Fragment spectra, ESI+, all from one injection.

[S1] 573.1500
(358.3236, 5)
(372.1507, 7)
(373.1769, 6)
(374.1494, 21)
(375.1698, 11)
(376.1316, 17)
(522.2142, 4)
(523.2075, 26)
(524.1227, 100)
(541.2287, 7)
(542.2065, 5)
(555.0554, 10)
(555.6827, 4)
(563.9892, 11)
Tentative formulas, best first: C33H26NaO8+, score 0.08. Retention 668 s.

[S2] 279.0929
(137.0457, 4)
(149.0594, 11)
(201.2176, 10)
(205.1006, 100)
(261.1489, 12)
Tentative formulas, best first: C19H16Cl+, score 0.23. Retention 190 s.

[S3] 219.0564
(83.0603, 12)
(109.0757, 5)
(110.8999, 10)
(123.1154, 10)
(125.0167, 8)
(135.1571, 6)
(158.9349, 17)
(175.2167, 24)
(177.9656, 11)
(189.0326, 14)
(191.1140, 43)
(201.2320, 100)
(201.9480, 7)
By mass alone: 83.0603 C4H7N2+. Retention 215 s.

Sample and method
Organism: Homo sapiens
Instrument: LTQ Velos ETD
Study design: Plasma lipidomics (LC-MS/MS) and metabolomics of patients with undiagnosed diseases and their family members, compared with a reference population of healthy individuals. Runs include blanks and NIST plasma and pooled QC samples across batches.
Material: blood plasma
Clinical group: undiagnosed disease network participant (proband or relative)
Method: LC-MS/MS lipidomics, positive mode
Study: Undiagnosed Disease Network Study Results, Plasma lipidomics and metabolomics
